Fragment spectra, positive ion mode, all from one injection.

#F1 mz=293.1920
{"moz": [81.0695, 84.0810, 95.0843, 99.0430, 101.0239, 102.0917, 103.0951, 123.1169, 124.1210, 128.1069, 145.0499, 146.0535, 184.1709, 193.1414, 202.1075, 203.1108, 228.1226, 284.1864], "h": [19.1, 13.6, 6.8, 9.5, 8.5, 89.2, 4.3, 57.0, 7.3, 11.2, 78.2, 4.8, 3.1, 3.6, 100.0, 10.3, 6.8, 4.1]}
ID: Low-mass fragments fit 123.1169 C9H15+, 84.0810 C5H10N+, 81.0695 C6H9+. No formula scored well. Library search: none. Eluted at 2.7 min.

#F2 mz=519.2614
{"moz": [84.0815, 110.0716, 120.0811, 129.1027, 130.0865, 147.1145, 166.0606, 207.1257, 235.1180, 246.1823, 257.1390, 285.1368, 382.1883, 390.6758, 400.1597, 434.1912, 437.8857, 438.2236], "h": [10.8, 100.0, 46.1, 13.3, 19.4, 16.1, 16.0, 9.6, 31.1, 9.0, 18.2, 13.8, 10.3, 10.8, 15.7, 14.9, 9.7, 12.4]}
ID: Low-mass fragments fit 130.0865 C6H12NO2+, 129.1027 C6H13N2O+, 120.0811 C8H10N+, 110.0716 C5H8N3+, 84.0815 C5H10N+. No formula scored well. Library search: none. Eluted at 3.0 min.

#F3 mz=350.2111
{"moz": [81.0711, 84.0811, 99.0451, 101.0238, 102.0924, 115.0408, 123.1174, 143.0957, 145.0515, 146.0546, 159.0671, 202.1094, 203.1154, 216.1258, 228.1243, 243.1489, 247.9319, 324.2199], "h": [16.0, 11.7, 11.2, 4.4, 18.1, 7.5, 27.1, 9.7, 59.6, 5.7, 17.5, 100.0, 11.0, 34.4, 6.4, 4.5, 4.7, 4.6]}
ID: Low-mass fragments fit 159.0671 C8H7N4+, 145.0515 C7H5N4+, 123.1174 C9H15+, 84.0811 C5H10N+. No formula scored well. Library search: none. Eluted at 3.2 min.

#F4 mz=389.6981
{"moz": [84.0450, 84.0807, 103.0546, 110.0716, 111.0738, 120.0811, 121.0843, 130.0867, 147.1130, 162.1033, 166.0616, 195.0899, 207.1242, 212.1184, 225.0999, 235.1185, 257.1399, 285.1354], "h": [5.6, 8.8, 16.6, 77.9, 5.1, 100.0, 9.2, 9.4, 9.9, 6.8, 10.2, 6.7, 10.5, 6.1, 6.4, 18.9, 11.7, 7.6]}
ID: Low-mass fragments fit 162.1033 C9H12N3+, 147.1130 C6H15N2O2+, 130.0867 C6H12NO2+, 120.0811 C8H10N+, 110.0716 C5H8N3+, 103.0546 C8H7+, 84.0807 C5H10N+, 84.0450 C4H6NO+. No formula scored well. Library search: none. Eluted at 3.0 min.

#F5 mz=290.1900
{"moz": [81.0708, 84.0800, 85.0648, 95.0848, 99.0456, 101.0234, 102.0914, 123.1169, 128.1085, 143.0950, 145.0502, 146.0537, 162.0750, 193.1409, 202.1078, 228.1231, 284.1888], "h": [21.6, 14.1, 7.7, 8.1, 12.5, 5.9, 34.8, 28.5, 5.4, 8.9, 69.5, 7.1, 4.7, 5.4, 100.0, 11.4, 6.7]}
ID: Low-mass fragments fit 123.1169 C9H15+, 102.0914 C5H12NO+, 85.0648 C5H9O+. No formula scored well. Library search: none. Eluted at 2.9 min.

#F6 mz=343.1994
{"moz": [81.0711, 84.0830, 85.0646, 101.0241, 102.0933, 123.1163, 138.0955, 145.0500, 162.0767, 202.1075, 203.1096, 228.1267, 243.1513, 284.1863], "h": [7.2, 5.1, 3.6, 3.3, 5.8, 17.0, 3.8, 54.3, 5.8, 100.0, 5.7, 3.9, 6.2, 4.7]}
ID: Low-mass fragments fit 162.0767 C6H12NO4+. No formula scored well. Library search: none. Eluted at 2.9 min.

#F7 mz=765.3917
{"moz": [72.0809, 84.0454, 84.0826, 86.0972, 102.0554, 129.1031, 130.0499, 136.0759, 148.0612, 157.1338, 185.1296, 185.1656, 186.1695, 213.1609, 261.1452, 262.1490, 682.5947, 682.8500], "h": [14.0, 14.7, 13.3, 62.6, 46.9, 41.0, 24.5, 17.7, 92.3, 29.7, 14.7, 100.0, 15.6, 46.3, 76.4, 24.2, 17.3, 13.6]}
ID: Low-mass fragments fit 157.1338 C8H17N2O+, 136.0759 C8H10NO+, 130.0499 C5H8NO3+, 129.1031 C6H13N2O+, 102.0554 C4H8NO2+, 86.0972 C5H12N+, 72.0809 C4H10N+. No formula scored well. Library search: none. Eluted at 3.3 min.

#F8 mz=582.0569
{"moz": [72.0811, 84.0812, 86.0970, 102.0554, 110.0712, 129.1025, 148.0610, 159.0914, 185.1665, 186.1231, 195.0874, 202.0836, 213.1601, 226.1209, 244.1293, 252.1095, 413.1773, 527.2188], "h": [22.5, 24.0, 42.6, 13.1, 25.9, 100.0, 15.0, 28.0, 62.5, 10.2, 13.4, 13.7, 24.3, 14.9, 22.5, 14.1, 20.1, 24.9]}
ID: Low-mass fragments fit 148.0610 C5H10NO4+, 129.1025 C6H13N2O+, 110.0712 C5H8N3+, 102.0554 C4H8NO2+, 86.0970 C5H12N+, 84.0812 C5H10N+, 72.0811 C4H10N+. No formula scored well. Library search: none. Eluted at 3.0 min.

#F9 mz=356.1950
{"moz": [120.0809, 159.1142, 164.1070, 188.0683, 244.1190, 271.1421, 272.1472, 356.1958], "h": [1.6, 1.4, 4.1, 1.0, 4.5, 35.9, 7.0, 100.0], "ion": ["C8H10N+", "", "C10H14NO+ loss of C8H13N2NaO2", "", "C12H17N2NaO2+•", "C14H20N2NaO2+ loss of C4H7NO", "", "precursor"]}
ID: Likely formula C18H27N3O3 ([M+Na]+, ion C18H27N3NaO3+). This ion alone may not settle the call. Confidence 0.85. Eluted at 3.0 min.

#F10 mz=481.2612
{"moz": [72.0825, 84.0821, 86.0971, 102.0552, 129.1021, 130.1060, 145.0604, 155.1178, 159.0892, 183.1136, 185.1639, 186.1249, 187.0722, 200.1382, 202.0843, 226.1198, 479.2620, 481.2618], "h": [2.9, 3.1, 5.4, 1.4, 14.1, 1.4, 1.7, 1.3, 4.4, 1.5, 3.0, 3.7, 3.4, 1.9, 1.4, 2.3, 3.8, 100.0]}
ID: Low-mass fragments fit 102.0552 C4H8NO2+, 86.0971 C5H12N+. No formula scored well. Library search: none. Eluted at 3.1 min.

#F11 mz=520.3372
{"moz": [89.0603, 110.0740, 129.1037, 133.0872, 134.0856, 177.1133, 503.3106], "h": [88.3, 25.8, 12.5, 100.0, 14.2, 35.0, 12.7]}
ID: Losses from the precursor: NH3 to 503.3106. Low-mass fragments fit 89.0603 C4H9O2+. No formula scored well. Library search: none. Eluted at 3.2 min.

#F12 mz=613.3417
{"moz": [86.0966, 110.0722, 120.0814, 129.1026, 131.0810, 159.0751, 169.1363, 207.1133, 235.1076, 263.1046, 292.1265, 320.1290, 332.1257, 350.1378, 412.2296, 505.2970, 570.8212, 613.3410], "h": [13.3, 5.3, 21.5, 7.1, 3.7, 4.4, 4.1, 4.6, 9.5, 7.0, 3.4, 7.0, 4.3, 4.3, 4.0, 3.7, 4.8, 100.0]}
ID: Low-mass fragments fit 129.1026 C6H13N2O+, 120.0814 C8H10N+, 86.0966 C5H12N+. No formula scored well. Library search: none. Eluted at 3.4 min.

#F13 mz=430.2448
{"moz": [81.0706, 84.0807, 99.0445, 102.0908, 115.0394, 123.1167, 124.1209, 159.0656, 176.0940, 216.1236, 217.1279, 242.1406, 430.2441], "h": [4.2, 2.6, 7.1, 7.2, 15.6, 18.0, 3.1, 33.2, 3.2, 100.0, 12.7, 8.5, 10.6], "ion": ["C6H9+", "", "C5H7O2+", "C5H12NO+", "C5H7O3+", "C9H15+", "", "C7H11O4+", "", "C10H18NO4+", "", "", "precursor"]}
ID: [M+H]+ of C21H35NO8, probably COC(=O)CCC(=O)OCCN1C(C)(C)CC(OC(=O)CCC(=O)OC)CC1(C)C. Likely class: Carboxylic acids and derivatives. Confidence 0.78. Eluted at 3.4 min.
Possible structures for C21H35NO8 [M+H]+ (probability): 0.78 COC(=O)CCC(=O)OCCN1C(C)(C)CC(OC(=O)CCC(=O)OC)CC1(C)C; 0.22 other

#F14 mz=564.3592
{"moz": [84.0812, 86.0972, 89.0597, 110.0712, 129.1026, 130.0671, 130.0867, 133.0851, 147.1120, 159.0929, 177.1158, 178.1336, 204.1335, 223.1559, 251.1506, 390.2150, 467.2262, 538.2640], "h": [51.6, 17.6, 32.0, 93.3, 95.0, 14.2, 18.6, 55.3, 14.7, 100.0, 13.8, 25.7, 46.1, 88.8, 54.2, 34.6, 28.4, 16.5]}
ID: Composition C24H54NO13+; not identified further. A better scan would help confirm this. Eluted at 3.3 min.

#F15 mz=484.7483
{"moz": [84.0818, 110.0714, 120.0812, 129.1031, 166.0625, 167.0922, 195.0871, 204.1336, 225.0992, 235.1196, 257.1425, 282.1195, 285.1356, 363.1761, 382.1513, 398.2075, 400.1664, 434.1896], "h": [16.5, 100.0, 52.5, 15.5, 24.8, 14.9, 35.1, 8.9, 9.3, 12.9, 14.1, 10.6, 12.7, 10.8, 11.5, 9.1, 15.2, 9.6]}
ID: Low-mass fragments fit 129.1031 C6H13N2O+, 120.0812 C8H10N+, 110.0714 C5H8N3+. No formula scored well. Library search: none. Eluted at 2.8 min.

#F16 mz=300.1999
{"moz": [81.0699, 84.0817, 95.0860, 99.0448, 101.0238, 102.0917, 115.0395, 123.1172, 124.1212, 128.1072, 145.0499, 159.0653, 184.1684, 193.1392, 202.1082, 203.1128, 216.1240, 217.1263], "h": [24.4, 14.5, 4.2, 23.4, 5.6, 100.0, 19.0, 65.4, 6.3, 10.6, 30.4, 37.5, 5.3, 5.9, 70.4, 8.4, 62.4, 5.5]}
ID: Likely magnesium adduct ion: MgC12H31NO4Na+. Confidence 0.56. Eluted at 3.0 min.

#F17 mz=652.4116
{"moz": [86.0985, 89.0601, 110.0724, 129.1019, 133.0865, 136.0753, 150.0547, 177.1130, 635.3841, 649.2656, 652.4110], "h": [16.2, 78.5, 13.8, 13.5, 100.0, 14.4, 12.2, 42.5, 26.5, 37.7, 17.5], "ion": ["", "C4H9O2+", "", "", "C6H13O3+", "", "C8H8NO2+", "C8H17O4+", "C28H59O15+ loss of NH3", "", "precursor"]}
ID: [M+NH4]+ of C28H58O15; best candidate, uncertain: HO-PEG14-OH, OCCOCCOCCOCCOCCOCCOCCOCCOCCOCCOCCOCCOCCOCCO. Likely class: Organooxygen compounds. Confidence 0.67. Eluted at 3.5 min.
Possible structures for C28H58O15 [M+NH4]+ (probability): 0.67 HO-PEG14-OH, OCCOCCOCCOCCOCCOCCOCCOCCOCCOCCOCCOCCOCCOCCO; 0.33 other

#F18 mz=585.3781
{"moz": [102.0916, 123.1166, 128.1081, 145.0516, 184.1735, 202.1086, 203.1139, 284.1872, 285.1899, 302.1943, 385.2715, 402.2141, 467.3505, 524.3135, 558.0107, 585.3753], "h": [42.9, 6.2, 6.1, 7.7, 4.9, 55.1, 6.9, 14.0, 3.9, 8.6, 6.5, 7.0, 4.6, 4.2, 8.4, 100.0], "ion": ["C5H12NO+", "C9H15+", "C7H14NO+", "C9H7NO+•", "", "C9H16NO4+", "", "C15H26NO4+", "", "", "C20H37N2O5+", "C19H32NO8+ loss of C11H21NO", "C26H47N2O5+ loss of C4H6O4", "", "", "precursor"]}
ID: Likely formula C30H52N2O9 ([M+H]+, ion C30H53N2O9+). Confidence 0.72. Eluted at 2.7 min.

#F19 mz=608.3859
{"moz": [72.0809, 86.0984, 89.0606, 110.0743, 129.1026, 133.0640, 133.0862, 173.1283, 177.1136, 187.1445, 199.1817, 221.1381, 227.1751, 265.1642, 309.1925, 591.3608, 592.3676, 608.3800], "h": [9.9, 19.4, 53.4, 6.9, 7.3, 6.5, 100.0, 8.6, 41.8, 12.3, 17.1, 13.2, 8.0, 6.5, 7.1, 24.0, 6.9, 7.9], "ion": ["", "", "C4H9O2+", "", "", "", "C6H13O3+", "", "", "", "", "C10H21O5+", "", "C12H25O6+", "C14H29O7+", "C26H55O14+ loss of NH3", "", "precursor"]}
ID: [M+NH4]+ of C26H54O14; best candidate, uncertain: HO-PEG13-OH, OCCOCCOCCOCCOCCOCCOCCOCCOCCOCCOCCOCCOCCO. Likely class: Organooxygen compounds. A better scan would help confirm this. Confidence 0.67. Eluted at 3.4 min.
Possible structures for C26H54O14 [M+NH4]+ (probability): 0.67 HO-PEG13-OH, OCCOCCOCCOCCOCCOCCOCCOCCOCCOCCOCCOCCOCCO; 0.33 other

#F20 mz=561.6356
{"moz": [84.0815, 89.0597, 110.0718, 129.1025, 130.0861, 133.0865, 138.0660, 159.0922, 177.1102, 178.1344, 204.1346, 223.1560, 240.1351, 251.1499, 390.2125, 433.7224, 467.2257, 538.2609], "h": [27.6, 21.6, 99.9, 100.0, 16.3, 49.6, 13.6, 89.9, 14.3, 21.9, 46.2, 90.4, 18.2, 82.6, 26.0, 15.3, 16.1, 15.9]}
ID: Low-mass fragments fit 159.0922 C10H11N2+, 138.0660 C6H8N3O+, 133.0865 C6H13O3+, 129.1025 C6H13N2O+, 110.0718 C5H8N3+, 89.0597 C4H9O2+, 84.0815 C5H10N+. No formula scored well. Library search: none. Eluted at 3.3 min.

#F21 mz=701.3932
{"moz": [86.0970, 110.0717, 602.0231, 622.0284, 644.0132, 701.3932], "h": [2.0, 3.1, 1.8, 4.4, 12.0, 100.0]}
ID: Low-mass fragments fit 110.0717 C5H8N3+, 86.0970 C5H12N+. No formula scored well. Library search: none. Eluted at 3.5 min.

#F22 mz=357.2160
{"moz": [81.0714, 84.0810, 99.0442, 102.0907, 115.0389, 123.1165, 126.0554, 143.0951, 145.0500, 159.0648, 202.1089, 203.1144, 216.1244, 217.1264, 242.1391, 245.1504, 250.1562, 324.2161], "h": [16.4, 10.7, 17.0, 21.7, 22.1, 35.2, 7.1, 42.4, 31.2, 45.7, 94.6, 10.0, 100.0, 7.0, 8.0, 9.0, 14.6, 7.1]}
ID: Likely magnesium adduct ion: MgC17H34N2O2Cl+. Confidence 0.51. Eluted at 3.5 min.

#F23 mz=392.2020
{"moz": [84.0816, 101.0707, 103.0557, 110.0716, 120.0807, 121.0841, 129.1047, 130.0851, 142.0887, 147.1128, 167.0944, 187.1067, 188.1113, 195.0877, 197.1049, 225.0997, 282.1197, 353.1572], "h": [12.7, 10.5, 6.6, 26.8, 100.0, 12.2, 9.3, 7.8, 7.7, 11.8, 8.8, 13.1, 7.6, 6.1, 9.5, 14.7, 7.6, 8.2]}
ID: Low-mass fragments fit 147.1128 C6H15N2O2+, 120.0807 C8H10N+, 110.0716 C5H8N3+, 101.0707 C4H9N2O+, 84.0816 C5H10N+. No formula scored well. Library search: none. Eluted at 2.6 min.

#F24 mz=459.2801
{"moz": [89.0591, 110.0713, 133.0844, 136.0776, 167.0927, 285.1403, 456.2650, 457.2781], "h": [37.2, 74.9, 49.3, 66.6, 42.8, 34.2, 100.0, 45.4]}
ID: Composition C20H43O11+; not identified further. A better scan would help confirm this. Eluted at 3.1 min.

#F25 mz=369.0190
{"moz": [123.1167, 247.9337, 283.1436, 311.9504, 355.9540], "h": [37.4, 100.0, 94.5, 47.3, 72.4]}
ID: Reads as inorganic or metal-containing ion. Confidence 0.65. Eluted at 3.2 min.

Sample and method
Source: Mus musculus
Mass spectrometer: impact
Preparation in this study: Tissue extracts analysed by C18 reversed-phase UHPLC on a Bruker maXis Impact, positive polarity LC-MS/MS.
Treatment: Candida colonization
Material: vagina
Method: C18 RP-UHPLC positive maXis Impact
Tags: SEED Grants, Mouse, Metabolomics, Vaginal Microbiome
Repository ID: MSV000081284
